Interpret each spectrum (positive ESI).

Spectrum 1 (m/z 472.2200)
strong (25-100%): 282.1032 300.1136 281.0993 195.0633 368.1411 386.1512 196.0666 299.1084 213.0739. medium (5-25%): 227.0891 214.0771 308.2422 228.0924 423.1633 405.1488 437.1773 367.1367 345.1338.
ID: Ion formula probably C22H34NO10+. This spectrum alone may not be enough to confirm it. tR 7.2 min.

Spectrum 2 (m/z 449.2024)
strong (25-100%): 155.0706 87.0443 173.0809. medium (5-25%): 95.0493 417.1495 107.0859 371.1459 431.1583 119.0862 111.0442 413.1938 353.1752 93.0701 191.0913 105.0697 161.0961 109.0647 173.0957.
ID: Ion formula probably C20H33O11+. tR 7.2 min.
Structure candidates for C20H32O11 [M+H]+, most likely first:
- 29% CC(O)CC(=O)OC(C)CC(=O)OC(C)CC(=O)OC(C)CC(=O)OC(C)CC(=O)O
- 71% not listed
Fragment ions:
- 87.0443 C4H7O2+
- 93.0701 C7H9+
- 95.0493 C6H7O+
- 105.0697 C8H9+
- 107.0859 C8H11+
- 109.0647 C7H9O+
- 111.0442 C6H7O2+
- 119.0862 C9H11+
- 155.0706 C8H11O3+
- 161.0961 C11H13O+
- 173.0809 C8H13O4+
- 173.0957 C12H13O+
- 191.0913 C8H15O5+

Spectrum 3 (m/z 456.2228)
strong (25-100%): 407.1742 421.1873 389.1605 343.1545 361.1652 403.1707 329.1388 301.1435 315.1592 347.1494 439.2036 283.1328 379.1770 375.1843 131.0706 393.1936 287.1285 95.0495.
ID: Likely formula C22H30O9 ([M+NH4]+, ion C22H34NO9+). tR 7.2 min.
Fragment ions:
- 95.0495 C6H7O+
- 131.0706 C6H11O3+
- 315.1592 C19H23O4+
- 329.1388 C19H21O5+
- 343.1545 C20H23O5+
- 347.1494 C19H23O6+
- 361.1652 C20H25O6+
- 379.1770 C20H27O7+
- 389.1605 C21H25O7+
- 421.1873 C22H29O8+

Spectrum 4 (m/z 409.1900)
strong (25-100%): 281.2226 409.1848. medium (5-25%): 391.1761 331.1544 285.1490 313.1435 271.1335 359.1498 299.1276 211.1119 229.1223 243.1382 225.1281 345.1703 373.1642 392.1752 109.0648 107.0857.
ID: Likely calcium adduct ion: CaC17H36NO5Cl+. A better scan would help confirm this. tR 7.1 min.

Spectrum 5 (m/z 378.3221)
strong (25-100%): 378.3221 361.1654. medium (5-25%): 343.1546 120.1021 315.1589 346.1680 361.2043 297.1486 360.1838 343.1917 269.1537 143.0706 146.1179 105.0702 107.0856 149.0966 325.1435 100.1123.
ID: Small ions: 149.0966 C10H13O+, 146.1179 C7H16NO2+, 143.0706 C7H11O3+, 120.1021 C5H14NO2+, 107.0856 C8H11+, 105.0702 C8H9+, 100.1123 C6H14N+. tR 7.3 min.

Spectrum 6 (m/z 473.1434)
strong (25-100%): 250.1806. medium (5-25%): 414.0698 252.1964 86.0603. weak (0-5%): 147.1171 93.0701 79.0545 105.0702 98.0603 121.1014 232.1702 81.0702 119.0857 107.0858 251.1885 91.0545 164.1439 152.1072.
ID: Neutral losses: C3H9N to 414.0698. Small ions: 86.0603 C4H8NO+. tR 7.2 min.

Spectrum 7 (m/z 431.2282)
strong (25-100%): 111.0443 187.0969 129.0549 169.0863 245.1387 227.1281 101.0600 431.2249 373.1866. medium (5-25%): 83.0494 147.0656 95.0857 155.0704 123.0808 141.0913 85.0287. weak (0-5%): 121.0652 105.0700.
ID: Likely formula C21H34O9 ([M+H]+, ion C21H35O9+). tR 7.2 min.
Fragment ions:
- 83.0494 C5H7O+
- 85.0287 C4H5O2+
- 95.0857 C7H11+
- 101.0600 C5H9O2+
- 111.0443 C6H7O2+
- 121.0652 C8H9O+
- 123.0808 C8H11O+
- 129.0549 C6H9O3+
- 141.0913 C8H13O2+
- 147.0656 C6H11O4+
- 155.0704 C8H11O3+
- 169.0863 C9H13O3+
- 187.0969 C9H15O4+
- 227.1281 C12H19O4+
- 245.1387 C12H21O5+
- 373.1866 C18H29O8+
- 431.2249 C21H35O9+ precursor

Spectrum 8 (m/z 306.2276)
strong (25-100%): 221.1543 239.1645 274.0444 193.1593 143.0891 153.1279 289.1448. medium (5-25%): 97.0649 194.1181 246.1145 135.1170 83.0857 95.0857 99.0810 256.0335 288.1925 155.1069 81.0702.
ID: Likely formula C15H28O5 ([M+NH4]+, ion C15H32NO5+). A better scan would help confirm this. tR 7.2 min.
Fragment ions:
- 81.0702 C6H9+
- 83.0857 C6H11+
- 95.0857 C7H11+
- 97.0649 C6H9O+
- 99.0810 C6H11O+
- 135.1170 C10H15+
- 153.1279 C10H17O+
- 155.1069 C9H15O2+
- 193.1593 C13H21O+
- 221.1543 C14H21O2+
- 239.1645 C14H23O3+

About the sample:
Source given for the study: environmental samples
MS platform: Q Exactive
Run details: setting: coral reef, Moorea; material: reef seawater dissolved organic matter (PPL extract); extract: solid-phase extraction (PPL)
Dataset: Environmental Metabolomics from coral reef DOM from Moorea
